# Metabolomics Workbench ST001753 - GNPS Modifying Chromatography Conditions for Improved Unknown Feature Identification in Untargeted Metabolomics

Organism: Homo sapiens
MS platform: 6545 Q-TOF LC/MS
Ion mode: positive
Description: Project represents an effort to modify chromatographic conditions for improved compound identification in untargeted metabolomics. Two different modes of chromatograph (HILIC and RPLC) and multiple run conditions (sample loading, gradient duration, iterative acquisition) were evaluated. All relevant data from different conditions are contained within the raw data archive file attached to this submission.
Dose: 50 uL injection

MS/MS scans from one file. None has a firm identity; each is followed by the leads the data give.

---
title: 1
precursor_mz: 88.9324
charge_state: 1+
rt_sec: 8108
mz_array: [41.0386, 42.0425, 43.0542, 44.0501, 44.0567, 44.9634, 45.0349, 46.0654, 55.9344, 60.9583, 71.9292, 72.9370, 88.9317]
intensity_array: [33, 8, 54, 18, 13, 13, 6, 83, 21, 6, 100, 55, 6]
Probably not a sample metabolite as such: iron adduct ion, FeHO2+. (p = 0.97)

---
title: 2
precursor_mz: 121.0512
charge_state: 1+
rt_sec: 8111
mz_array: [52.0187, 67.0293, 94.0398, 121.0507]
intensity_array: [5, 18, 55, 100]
Likely Purine, c1ncc2nc[nH]c2n1 (C5H4N4, [M+H]+). (p = 0.86).
Peak formulas, by exact mass: 52.0187 C3H2N+ loss of C2H3N3; 67.0293 C3H3N2+ loss of C2H2N2; 94.0398 C4H4N3+ loss of HCN; 121.0507 C5H5N4+ precursor
Structure candidates for C5H4N4 [M+H]+, most likely first: Purine, c1ncc2nc[nH]c2n1 86%; not listed 14%

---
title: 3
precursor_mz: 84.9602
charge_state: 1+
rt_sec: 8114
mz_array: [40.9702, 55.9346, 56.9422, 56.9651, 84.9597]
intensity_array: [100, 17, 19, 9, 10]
Likely inorganic or metal-containing ion. (p = 0.80)

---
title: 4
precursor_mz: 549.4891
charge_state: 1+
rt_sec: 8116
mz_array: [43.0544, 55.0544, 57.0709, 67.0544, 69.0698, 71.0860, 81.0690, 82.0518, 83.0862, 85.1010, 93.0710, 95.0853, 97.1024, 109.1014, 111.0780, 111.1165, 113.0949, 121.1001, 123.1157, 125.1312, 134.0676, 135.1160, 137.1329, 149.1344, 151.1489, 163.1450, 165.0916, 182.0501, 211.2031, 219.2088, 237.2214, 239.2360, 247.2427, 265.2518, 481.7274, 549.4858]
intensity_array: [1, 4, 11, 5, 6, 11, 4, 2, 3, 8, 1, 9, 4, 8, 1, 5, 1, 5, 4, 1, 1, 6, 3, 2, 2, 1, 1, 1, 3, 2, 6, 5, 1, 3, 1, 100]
Ion C35H65O4+, likely [M+H-H2O]+ of C35H66O5; structure open. (p = 0.84).
Peak formulas, by exact mass: 43.0544 C3H7+; 55.0544 C4H7+; 67.0544 C5H7+; 69.0698 C5H9+; 71.0860 C5H11+; 81.0690 C6H9+; 83.0862 C6H11+; 85.1010 C6H13+; 95.0853 C7H11+; 109.1014 C8H13+; 111.1165 C8H15+; 121.1001 C9H13+; 135.1160 C10H15+; 137.1329 C10H17+; 151.1489 C11H19+; 165.0916 C10H13O2+; 237.2214 C16H29O+; 239.2360 C16H31O+; 265.2518 C18H33O+; 549.4858 C35H65O4+ precursor

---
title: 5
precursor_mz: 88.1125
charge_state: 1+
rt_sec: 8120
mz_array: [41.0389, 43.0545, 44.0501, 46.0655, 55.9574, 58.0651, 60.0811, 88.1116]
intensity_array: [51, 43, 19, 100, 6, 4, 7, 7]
Ion C5H14N+, likely [M+H]+ of C5H13N; structure open. (p = 0.89).
Peak formulas, by exact mass: 41.0389 C3H5+ loss of C2H9N; 43.0545 C3H7+ loss of C2H7N; 44.0501 C2H6N+ loss of C3H8; 46.0655 C2H8N+ loss of C3H6; 58.0651 C3H8N+ loss of C2H6; 60.0811 C3H10N+ loss of C2H4; 88.1116 C5H14N+ precursor
Structure candidates for C5H13N [M+H]+, most likely first: N-ethylpropan-1-amine, CCCNCC 16%; N,N-dimethylpropan-1-amine, CCCN(C)C 8%; N-ethylpropan-2-amine, CCNC(C)C 4%; methanidyl-methyl-propan-2-ylazanium, [CH2-][NH+](C)C(C)C 3%; not listed 69%

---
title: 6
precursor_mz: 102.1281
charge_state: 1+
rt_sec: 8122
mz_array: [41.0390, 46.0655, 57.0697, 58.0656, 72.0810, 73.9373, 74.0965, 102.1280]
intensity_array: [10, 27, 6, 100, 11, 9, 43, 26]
Likely Triethylamine, CCN(CC)CC (C6H15N, [M+H]+). (p = 0.80).
Peak formulas, by exact mass: 41.0390 C3H5+ loss of C3H11N; 46.0655 C2H8N+ loss of C4H8; 57.0697 C4H9+ loss of C2H7N; 58.0656 C3H8N+ loss of C3H8; 72.0810 C4H10N+ loss of C2H6; 74.0965 C4H12N+ loss of C2H4; 102.1280 C6H16N+ precursor
Structure candidates for C6H15N [M+H]+, most likely first: Triethylamine, CCN(CC)CC 80%; not listed 20%

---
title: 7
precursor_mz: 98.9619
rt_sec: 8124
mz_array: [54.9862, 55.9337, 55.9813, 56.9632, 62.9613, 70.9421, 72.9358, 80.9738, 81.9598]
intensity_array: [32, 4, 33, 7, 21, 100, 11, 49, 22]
Likely inorganic or metal-containing ion. (p = 0.80)

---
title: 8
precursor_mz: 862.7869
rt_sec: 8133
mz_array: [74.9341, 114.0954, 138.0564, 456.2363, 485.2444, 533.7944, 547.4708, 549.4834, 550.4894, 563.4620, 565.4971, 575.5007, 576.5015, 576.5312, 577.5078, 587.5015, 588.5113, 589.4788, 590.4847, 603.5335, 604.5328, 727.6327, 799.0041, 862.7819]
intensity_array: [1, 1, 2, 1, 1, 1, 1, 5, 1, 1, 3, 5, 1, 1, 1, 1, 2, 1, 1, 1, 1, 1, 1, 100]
Ion formula C54H104NO6+; adduct and structure open.

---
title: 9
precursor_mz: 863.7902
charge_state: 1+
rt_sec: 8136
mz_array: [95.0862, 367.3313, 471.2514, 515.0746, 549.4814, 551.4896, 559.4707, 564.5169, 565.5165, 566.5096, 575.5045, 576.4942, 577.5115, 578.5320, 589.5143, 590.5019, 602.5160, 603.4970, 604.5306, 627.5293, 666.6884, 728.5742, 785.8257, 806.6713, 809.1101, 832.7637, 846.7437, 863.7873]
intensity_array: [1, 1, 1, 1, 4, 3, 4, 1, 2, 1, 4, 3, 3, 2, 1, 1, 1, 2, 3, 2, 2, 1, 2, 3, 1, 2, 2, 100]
Ion formula C54H104NO6+; adduct and structure open. What was isolated is the M+1 isotope of that ion.

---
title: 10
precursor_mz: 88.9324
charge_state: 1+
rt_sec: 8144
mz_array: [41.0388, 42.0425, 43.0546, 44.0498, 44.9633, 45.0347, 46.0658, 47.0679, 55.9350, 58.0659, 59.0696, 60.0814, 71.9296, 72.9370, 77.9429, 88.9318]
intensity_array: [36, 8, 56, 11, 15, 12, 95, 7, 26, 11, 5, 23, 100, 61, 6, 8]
Probably not a sample metabolite as such: iron adduct ion, FeHO2+. (p = 0.97)

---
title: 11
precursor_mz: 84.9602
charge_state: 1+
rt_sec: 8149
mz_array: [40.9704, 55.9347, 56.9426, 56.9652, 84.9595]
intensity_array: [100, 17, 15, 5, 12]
Likely inorganic or metal-containing ion. (p = 0.80)

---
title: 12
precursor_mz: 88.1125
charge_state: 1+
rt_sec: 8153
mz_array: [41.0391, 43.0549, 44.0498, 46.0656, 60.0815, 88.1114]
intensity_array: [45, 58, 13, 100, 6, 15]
Ion C5H14N+, likely [M+H]+ of C5H13N; structure open. (p = 0.89).
Peak formulas, by exact mass: 41.0391 C3H5+ loss of C2H9N; 43.0549 C3H7+ loss of C2H7N; 44.0498 C2H6N+ loss of C3H8; 46.0656 C2H8N+ loss of C3H6; 60.0815 C3H10N+ loss of C2H4; 88.1114 C5H14N+ precursor
Structure candidates for C5H13N [M+H]+, most likely first: N-ethylpropan-1-amine, CCCNCC 16%; N,N-dimethylpropan-1-amine, CCCN(C)C 8%; N-ethylpropan-2-amine, CCNC(C)C 4%; methanidyl-methyl-propan-2-ylazanium, [CH2-][NH+](C)C(C)C 3%; not listed 69%

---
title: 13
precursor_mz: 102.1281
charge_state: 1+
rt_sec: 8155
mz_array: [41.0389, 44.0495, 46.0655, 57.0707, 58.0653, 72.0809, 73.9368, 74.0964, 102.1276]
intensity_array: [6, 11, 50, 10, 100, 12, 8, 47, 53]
Likely Triethylamine, CCN(CC)CC (C6H15N, [M+H]+). (p = 0.80).
Peak formulas, by exact mass: 41.0389 C3H5+ loss of C3H11N; 44.0495 C2H6N+ loss of C4H10; 46.0655 C2H8N+ loss of C4H8; 57.0707 C4H9+ loss of C2H7N; 58.0653 C3H8N+ loss of C3H8; 72.0809 C4H10N+ loss of C2H6; 74.0964 C4H12N+ loss of C2H4; 102.1276 C6H16N+ precursor
Structure candidates for C6H15N [M+H]+, most likely first: Triethylamine, CCN(CC)CC 80%; not listed 20%

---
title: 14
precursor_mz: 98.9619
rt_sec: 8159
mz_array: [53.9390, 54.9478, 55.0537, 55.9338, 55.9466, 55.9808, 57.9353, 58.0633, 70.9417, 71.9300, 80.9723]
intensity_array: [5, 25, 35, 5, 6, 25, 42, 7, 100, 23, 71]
Likely inorganic or metal-containing ion. (p = 0.80)

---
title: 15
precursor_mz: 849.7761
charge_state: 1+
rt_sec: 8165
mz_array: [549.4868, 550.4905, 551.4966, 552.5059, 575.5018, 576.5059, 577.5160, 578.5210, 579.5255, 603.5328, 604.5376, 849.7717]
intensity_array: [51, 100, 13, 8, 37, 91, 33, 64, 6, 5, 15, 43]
Ion formula C53H102NO6+; adduct and structure open. What was isolated is the M+1 isotope of that ion.

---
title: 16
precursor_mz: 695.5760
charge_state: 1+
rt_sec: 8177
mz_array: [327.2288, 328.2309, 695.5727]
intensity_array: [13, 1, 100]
A weak lead: CE 20:4, C47H76O2, [M+Na]+. (p = 0.52).
Peak formulas, by exact mass: 327.2288 C20H32NaO2+; 695.5727 C47H76NaO2+ precursor
